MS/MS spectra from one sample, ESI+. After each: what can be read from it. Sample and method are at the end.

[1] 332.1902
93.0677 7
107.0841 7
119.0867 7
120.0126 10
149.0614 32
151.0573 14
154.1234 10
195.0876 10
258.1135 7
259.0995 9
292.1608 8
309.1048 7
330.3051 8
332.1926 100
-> Low-mass fragments fit 154.1234 C9H16NO+. Eluted at 281 s.

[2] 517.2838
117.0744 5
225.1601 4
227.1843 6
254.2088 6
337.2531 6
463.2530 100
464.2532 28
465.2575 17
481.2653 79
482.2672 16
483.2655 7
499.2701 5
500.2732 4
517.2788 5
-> Tentatively CC(CCC(=O)OCCS(=O)(=O)O)C1CCC2C3C(O)CC4CC(O)CCC4(C)C3CC(O)C12C or a related isomer (C26H44O8S, [M+H]+). Eluted at 282 s.
Chance of each structure for C26H44O8S [M+H]+: CC(CCC(=O)OCCS(=O)(=O)O)C1CCC2C3C(O)CC4CC(O)CCC4(C)C3CC(O)C12C, p=0.37; not listed, p=0.63
Peaks: 517.2788 precursor; 481.2653 C26H41O6S+ loss of 2 H2O; 463.2530 C26H39O5S+ loss of 3 H2O; 337.2531 C24H33O+; 227.1843 C14H27S+; 117.0744 C6H13S+

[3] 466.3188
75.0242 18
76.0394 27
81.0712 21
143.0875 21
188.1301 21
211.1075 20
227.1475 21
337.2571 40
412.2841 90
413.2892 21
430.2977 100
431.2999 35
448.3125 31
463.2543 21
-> Composition C26H44NO6+; not identified further. Eluted at 282 s.

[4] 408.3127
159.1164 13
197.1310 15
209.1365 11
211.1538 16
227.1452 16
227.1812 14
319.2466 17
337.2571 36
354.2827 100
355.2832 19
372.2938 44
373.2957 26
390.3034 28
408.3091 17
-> Ion formula probably C24H42NO4+. Eluted at 282 s.

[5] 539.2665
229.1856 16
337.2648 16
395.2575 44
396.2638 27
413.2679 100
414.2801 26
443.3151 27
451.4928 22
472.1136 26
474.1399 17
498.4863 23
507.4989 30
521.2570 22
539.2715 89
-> Mass differences fit H2O to 521.2570. Eluted at 282 s.

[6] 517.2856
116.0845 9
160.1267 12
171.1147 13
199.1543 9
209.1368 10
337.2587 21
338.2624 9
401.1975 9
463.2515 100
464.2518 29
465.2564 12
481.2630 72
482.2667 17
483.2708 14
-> [M+H]+ of C26H44O8S; best candidate, uncertain: CC(CCC(=O)OCCS(=O)(=O)O)C1CCC2C3C(O)CC4CC(O)CCC4(C)C3CC(O)C12C. Likely class: Steroids and steroid derivatives. A better scan would help confirm this. Eluted at 283 s.
Chance of each structure for C26H44O8S [M+H]+: CC(CCC(=O)OCCS(=O)(=O)O)C1CCC2C3C(O)CC4CC(O)CCC4(C)C3CC(O)C12C, p=0.59; not listed, p=0.41
Peaks: 481.2630 C26H41O6S+ loss of 2 H2O; 463.2515 C26H39O5S+ loss of 3 H2O; 337.2587 C17H37O6+; 209.1368 C13H21S+

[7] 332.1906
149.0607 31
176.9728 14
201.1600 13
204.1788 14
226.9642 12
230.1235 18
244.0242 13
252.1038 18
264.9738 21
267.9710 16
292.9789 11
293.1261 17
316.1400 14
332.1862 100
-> No annotation. Eluted at 284 s.

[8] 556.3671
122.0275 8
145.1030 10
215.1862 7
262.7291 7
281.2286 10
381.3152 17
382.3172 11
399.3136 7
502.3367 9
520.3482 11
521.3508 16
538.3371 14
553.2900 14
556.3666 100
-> Ion formula probably C30H54NO6S+. A better scan would help confirm this. Eluted at 284 s.

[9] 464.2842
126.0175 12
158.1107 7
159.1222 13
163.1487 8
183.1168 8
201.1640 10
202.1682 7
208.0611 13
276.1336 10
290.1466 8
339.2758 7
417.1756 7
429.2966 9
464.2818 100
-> Ion formula probably C26H42NO4S+. Eluted at 289 s.

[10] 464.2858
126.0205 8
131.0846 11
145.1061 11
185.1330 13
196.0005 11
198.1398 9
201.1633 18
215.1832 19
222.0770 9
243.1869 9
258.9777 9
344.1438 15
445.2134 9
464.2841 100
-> Ion formula probably C26H42NO4S+. A better scan would help confirm this. Eluted at 291 s.

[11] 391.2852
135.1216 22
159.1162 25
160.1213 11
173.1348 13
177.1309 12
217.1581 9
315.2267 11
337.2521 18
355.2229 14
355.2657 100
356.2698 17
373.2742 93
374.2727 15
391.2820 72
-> Mass differences fit H2O to 373.2742. Ranked ion formulas (unconfirmed): C24H39O4+ 0.89. If C24H39O4+: fragment formulas: 373.2742 C24H37O3+, 355.2657 C24H35O2+, 337.2521 C24H33O+. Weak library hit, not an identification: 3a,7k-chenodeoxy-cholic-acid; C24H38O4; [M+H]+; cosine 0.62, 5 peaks. Eluted at 294 s.

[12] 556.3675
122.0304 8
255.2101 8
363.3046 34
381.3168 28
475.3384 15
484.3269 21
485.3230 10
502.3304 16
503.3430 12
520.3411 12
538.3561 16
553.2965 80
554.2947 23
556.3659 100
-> Ion formula probably C30H54NO6S+. A better scan would help confirm this. Eluted at 296 s.

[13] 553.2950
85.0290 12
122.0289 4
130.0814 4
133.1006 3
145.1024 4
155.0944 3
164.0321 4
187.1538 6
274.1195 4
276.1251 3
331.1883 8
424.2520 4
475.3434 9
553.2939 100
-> Mass differences fit C5H7NO3 to 424.2520. Low-mass fragments fit 85.0290 C4H5O2+. Eluted at 298 s.

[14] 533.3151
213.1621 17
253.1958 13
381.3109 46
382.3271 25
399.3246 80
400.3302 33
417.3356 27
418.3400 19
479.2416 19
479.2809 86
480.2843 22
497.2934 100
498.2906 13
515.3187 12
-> Tentatively 5b-Cyprinol sulfate, CC(CCCC(CO)COS(=O)(=O)O)C1CCC2C3C(O)CC4CC(O)CCC4(C)C3CC(O)C12C or a related isomer (C27H48O8S, [M+H]+). Eluted at 300 s.

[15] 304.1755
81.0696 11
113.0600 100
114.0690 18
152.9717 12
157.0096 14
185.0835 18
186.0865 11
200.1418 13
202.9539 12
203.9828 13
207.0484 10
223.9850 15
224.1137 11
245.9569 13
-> Ion formula probably C14H26NO6+. Eluted at 304 s.
Chance of each structure for C14H22O6 [M+NH4]+: C=C(C)C(=O)OCCOCCOCCOC(=O)C(=C)C, p=0.30; not listed, p=0.70
Peaks: 224.1137 C8H18NO6+ loss of C6H8; 185.0835 C12H11NO+•; 113.0600 C6H9O2+; 81.0696 C6H9+

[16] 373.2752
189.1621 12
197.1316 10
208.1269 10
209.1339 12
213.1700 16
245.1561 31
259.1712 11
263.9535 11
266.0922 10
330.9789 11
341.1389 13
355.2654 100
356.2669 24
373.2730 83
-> Ion formula probably C24H37O3+. Eluted at 317 s.

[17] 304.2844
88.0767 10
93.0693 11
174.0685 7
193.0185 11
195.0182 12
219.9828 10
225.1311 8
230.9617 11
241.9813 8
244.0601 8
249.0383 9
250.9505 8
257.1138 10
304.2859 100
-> Ion formula probably C17H38NO3+. A better scan would help confirm this. Eluted at 331 s.

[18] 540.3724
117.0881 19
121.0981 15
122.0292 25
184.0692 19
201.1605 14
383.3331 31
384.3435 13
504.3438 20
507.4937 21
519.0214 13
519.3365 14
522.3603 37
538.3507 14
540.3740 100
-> Ion formula probably C30H54NO5S+. Eluted at 331 s.

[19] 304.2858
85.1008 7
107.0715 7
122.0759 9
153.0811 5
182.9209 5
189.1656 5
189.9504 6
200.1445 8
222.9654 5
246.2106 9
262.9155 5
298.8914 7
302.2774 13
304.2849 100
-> Ion formula probably C17H38NO3+. A better scan would help confirm this. Eluted at 332 s.

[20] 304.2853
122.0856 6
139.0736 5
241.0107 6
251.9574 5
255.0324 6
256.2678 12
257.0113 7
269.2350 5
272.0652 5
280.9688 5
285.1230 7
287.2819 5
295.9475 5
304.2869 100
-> Ion formula probably C17H38NO3+. Eluted at 334 s.

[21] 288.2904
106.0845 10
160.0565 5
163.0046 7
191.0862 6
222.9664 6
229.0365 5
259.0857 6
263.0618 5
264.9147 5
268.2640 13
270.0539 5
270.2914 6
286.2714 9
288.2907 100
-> Composition C17H38NO2+; not identified further. Eluted at 334 s.

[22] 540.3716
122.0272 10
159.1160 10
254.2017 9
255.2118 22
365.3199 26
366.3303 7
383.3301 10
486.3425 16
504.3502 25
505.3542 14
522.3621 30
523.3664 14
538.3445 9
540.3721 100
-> Ion formula probably C30H54NO5S+. A better scan would help confirm this. Eluted at 336 s.
Peaks: 540.3721 precursor; 522.3621 C30H52NO4S+ loss of H2O; 504.3502 C30H50NO3S+ loss of 2 H2O; 486.3425 C30H48NO2S+ loss of 3 H2O; 383.3301 C27H43O+; 366.3303 C27H42+•; 365.3199 C27H41+; 255.2118 C19H27+; 122.0272 C3H8NO2S+

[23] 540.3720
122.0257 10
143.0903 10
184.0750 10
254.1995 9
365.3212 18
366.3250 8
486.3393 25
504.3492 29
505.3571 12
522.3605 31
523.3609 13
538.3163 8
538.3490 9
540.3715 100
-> Mass differences fit H2O to 522.3605, 3 H2O to 486.3393. Eluted at 337 s.

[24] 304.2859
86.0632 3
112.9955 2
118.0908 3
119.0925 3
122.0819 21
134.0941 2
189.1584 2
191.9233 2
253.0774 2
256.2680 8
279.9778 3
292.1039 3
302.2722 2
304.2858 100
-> Ion formula probably C17H38NO3+. A better scan would help confirm this. Eluted at 344 s.

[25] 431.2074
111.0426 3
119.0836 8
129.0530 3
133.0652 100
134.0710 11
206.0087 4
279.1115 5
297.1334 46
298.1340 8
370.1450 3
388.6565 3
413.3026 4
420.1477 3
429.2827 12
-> Ion formula probably C24H31O7+. A better scan would help confirm this. Eluted at 344 s.
Peaks: 297.1334 C15H21O6+; 133.0652 C9H9O+

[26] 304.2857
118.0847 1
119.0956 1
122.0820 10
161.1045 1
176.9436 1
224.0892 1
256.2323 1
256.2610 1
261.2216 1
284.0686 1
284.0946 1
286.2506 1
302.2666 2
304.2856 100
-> Ion formula probably C17H38NO3+. A better scan would help confirm this. Eluted at 344 s.
Peaks: 304.2856 precursor; 122.0820 C4H12NO3+

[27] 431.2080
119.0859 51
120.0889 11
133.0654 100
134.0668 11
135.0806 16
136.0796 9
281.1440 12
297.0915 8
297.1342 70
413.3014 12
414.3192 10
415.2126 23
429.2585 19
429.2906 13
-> Ion formula probably C24H31O7+. Eluted at 345 s.
Peaks: 297.1342 C15H21O6+; 135.0806 C9H11O+; 133.0654 C9H9O+; 119.0859 C9H11+

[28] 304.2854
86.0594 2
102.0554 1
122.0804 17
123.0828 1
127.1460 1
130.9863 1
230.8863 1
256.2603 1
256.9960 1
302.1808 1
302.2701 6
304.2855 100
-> Ion formula probably C17H38NO3+. A better scan would help confirm this. Eluted at 346 s.

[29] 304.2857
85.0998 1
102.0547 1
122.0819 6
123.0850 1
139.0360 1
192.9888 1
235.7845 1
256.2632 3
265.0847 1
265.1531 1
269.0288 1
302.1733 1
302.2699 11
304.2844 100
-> Ion formula probably C17H38NO3+. Eluted at 347 s.

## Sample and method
Species: Mus musculus
MS platform: maXis
Treatment: control with PIC
Material: fetal intestine
Title: CalTech murine model autism study
